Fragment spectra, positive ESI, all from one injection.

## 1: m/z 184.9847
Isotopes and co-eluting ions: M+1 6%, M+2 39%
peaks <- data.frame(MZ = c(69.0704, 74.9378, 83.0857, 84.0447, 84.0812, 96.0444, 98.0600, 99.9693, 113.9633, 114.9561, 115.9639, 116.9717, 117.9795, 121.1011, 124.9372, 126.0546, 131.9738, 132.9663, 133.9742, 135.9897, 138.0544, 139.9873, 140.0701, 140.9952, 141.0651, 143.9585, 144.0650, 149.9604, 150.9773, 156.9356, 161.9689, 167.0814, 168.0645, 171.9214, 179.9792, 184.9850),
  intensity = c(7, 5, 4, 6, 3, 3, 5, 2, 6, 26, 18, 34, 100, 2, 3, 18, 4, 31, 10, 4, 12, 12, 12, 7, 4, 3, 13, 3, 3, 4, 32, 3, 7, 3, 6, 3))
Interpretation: Likely inorganic or metal-containing ion. Estimated probability 0.80. Observed at 2.0 min. Collision energy 30.

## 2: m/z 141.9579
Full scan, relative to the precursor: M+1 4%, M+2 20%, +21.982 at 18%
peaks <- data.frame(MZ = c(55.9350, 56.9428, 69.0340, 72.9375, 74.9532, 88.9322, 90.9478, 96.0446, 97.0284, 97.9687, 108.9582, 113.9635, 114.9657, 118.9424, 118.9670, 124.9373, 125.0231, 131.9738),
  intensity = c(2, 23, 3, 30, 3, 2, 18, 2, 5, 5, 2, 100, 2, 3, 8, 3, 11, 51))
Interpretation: Likely inorganic or metal-containing ion. Estimated probability 0.80. Observed at 1.9 min. Collision energy 30.

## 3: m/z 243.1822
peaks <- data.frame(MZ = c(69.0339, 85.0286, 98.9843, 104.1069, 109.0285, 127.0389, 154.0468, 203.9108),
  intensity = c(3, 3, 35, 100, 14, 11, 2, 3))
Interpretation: By mass alone: 104.1069 C5H14NO+. Commonly read as 104.1069 (choline), though other structures fit. Observed at 1.3 min. Collision energy 30.

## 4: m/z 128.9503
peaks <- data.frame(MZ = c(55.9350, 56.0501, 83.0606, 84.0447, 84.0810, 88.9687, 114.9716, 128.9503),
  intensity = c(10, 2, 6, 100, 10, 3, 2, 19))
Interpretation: Best ion formula, uncertain: C2H3Cl2O2+. The call may need more than this one scan. Some main peaks are unassigned, so the spectrum may be mixed. The spectrum may be mixed. Observed at 2.0 min. Collision energy 30.

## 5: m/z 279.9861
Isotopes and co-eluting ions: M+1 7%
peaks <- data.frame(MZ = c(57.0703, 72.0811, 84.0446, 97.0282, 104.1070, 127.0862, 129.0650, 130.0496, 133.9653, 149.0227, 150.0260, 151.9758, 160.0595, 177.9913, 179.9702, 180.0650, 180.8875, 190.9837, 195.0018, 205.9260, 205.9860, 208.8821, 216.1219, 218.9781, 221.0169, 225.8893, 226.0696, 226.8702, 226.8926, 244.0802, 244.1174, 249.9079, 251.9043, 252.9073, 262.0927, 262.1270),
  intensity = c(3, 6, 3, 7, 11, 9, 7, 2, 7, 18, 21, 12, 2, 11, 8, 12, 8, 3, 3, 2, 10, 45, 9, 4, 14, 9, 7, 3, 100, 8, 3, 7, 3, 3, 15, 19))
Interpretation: By mass alone: 97.0282 C5H5O2+, 72.0811 C4H10N+. Observed at 2.1 min. Collision energy 30.

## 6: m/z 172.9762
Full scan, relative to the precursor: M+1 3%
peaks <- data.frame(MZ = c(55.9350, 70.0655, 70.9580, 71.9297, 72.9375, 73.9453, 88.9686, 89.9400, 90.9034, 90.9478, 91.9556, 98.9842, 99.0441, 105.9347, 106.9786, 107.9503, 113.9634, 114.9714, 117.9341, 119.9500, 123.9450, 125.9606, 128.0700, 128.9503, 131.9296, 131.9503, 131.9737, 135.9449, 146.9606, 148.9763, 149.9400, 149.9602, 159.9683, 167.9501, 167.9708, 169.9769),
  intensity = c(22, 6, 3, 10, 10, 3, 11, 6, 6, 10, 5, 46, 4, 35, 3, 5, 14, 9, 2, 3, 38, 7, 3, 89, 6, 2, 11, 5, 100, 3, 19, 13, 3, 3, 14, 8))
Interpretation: Likely inorganic or metal-containing ion. Estimated probability 0.80. Observed at 1.6 min. Collision energy 30.

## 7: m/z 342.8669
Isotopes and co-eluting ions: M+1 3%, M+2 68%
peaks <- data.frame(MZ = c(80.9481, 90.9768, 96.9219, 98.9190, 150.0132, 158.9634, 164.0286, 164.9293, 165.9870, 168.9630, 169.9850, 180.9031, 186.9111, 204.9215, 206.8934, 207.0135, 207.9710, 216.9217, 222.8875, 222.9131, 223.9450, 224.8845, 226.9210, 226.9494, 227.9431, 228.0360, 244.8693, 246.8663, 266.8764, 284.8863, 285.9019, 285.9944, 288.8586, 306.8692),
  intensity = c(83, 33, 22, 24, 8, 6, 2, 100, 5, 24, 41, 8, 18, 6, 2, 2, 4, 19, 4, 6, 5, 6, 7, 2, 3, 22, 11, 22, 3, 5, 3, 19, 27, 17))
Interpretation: Likely inorganic or metal-containing ion. Estimated probability 0.80. Observed at 1.3 min. Collision energy 30.

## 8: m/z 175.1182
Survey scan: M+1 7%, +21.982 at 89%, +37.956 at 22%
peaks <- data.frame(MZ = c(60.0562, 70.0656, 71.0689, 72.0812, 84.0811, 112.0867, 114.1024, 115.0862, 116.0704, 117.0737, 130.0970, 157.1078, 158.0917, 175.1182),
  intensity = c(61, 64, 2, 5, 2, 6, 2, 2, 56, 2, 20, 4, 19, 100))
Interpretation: [M+H]+ of C6H14N4O2; best candidate, uncertain: Arginine, NC(N)=NCCCC(N)C(=O)O. Estimated probability 0.70. Observed at 1.3 min. Collision energy 30.
Assigned peaks: 175.1182 C6H15N4O2+ precursor; 158.0917 C6H12N3O2+ (NH3 lost); 157.1078 C6H13N4O+ (H2O lost); 130.0970 C5H12N3O+ (CH3NO lost); 116.0704 C5H10NO2+ (CH5N3 lost); 112.0867 C5H10N3+ (CH5NO2 lost); 72.0812 C4H10N+; 70.0656 C4H8N+
Chance of each structure for C6H14N4O2 [M+H]+: Arginine, NC(N)=NCCCC(N)C(=O)O, p=0.70; something else, p=0.30

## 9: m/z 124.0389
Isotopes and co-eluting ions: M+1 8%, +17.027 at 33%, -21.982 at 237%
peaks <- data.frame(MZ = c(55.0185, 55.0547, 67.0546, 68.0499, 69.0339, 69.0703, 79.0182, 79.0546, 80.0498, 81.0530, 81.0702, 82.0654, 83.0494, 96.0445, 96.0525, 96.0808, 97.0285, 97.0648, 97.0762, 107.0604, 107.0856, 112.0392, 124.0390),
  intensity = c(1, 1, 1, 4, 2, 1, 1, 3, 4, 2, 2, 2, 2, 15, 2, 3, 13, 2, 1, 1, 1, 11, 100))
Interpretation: Best ion formula, uncertain: C6H6NO2+. Estimated probability 0.61. Observed at 2.0 min. Collision energy 30.
Assigned peaks: 124.0390 C6H6NO2+ precursor; 97.0285 C5H5O2+ (HCN lost); 96.0445 C5H6NO+ (CO lost); 80.0498 C5H6N+ (CO2 lost); 79.0182 C5H3O+ (CH3NO lost); 69.0339 C4H5O+ (C2HNO lost); 68.0499 C4H6N+ (C2O2 lost)

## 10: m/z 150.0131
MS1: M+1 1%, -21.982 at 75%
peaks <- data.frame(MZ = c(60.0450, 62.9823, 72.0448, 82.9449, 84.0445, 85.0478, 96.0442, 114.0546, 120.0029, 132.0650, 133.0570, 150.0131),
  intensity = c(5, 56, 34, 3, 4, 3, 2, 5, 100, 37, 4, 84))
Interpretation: Mass differences fit CH2O to 120.0029. Observed at 1.3 min. Collision energy 30.

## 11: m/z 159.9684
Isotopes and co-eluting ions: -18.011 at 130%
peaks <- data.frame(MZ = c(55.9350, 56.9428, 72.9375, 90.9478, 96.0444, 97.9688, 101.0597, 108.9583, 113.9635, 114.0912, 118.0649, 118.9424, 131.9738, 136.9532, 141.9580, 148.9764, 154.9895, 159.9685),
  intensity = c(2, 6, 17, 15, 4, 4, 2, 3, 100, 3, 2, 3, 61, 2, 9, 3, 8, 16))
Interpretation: Likely inorganic or metal-containing ion. Estimated probability 0.80. Observed at 2.0 min. Collision energy 30.

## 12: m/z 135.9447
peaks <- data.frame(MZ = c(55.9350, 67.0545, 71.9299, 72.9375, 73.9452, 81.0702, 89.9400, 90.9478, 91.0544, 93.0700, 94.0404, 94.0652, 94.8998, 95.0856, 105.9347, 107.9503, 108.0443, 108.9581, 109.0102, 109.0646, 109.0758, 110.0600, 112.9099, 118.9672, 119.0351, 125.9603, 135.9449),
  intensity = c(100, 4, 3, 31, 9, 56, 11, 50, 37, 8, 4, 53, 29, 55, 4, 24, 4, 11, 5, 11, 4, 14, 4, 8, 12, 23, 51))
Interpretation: Likely inorganic or metal-containing ion. Estimated probability 0.80. The spectrum may be mixed. Observed at 1.9 min. Collision energy 30.

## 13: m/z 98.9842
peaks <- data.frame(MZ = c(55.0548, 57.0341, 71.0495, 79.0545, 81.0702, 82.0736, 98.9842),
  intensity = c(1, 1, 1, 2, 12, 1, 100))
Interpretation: No annotation. Observed at 1.8 min. Collision energy 30.

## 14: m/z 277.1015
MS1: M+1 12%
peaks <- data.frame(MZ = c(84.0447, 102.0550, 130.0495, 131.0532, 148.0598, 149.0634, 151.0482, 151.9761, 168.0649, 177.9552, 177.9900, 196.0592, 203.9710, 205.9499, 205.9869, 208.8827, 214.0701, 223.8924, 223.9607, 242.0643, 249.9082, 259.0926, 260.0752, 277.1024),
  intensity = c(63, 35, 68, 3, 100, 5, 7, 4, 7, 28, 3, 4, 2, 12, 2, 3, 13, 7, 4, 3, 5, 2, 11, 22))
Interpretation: [M+H]+ of C10H16N2O7, probably .gamma.-Glutamyl-L-glutamic Acid, NC(CCC(=O)NC(CCC(=O)O)C(=O)O)C(=O)O. Estimated probability 0.80. Observed at 2.1 min. Collision energy 30.
Assigned peaks: 277.1024 C10H17N2O7+ precursor; 260.0752 C10H14NO7+ (NH3 lost); 214.0701 C9H12NO5+ (CH5NO2 lost); 196.0592 C9H10NO4+ (CH7NO3 lost); 168.0649 C8H10NO3+; 148.0598 C5H10NO4+; 130.0495 C5H8NO3+; 102.0550 C4H8NO2+; 84.0447 C4H6NO+
Chance of each structure for C10H16N2O7 [M+H]+: .gamma.-Glutamyl-L-glutamic Acid, NC(CCC(=O)NC(CCC(=O)O)C(=O)O)C(=O)O, p=0.80; Glu-glu, NC(CCC(=O)O)C(=O)NC(CCC(=O)O)C(=O)O, p=0.05; something else, p=0.15

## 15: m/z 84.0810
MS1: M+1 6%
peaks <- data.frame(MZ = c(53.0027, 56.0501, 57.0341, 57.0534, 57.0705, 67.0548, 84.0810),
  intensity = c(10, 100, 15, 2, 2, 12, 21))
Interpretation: Likely formula C5H9N ([M+H]+, ion C5H10N+). Estimated probability 0.72. Observed at 1.9 min. Collision energy 30.
Assigned peaks: 84.0810 C5H10N+ precursor; 67.0548 C5H7+ (NH3 lost); 56.0501 C3H6N+ (C2H4 lost)
Chance of each structure for C5H9N [M+H]+: Pentanenitrile, CCCCC#N, p=0.31; 2-methyl-3-methylideneazetidine, C=C1CNC1C, p=0.04; something else, p=0.65

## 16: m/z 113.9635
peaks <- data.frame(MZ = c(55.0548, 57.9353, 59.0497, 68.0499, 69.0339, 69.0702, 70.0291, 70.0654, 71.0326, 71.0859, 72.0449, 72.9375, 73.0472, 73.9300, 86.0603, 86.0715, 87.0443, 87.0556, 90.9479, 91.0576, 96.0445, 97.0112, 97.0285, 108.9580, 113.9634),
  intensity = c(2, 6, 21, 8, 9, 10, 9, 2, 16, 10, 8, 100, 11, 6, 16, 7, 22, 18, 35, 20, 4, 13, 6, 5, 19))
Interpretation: No confident match or formula. The spectrum may be mixed. Observed at 1.9 min. Collision energy 30.

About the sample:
Source: Homo sapiens
Sample: strain: RKO; time: 72 h pyruvate deprivation; material: colorectal cancer cells; method: positive mode, HSS T3 reversed phase; treatment: nicotinamide 10 mM for 6 h, then pyruvate deprivation; sample source: cell
Study: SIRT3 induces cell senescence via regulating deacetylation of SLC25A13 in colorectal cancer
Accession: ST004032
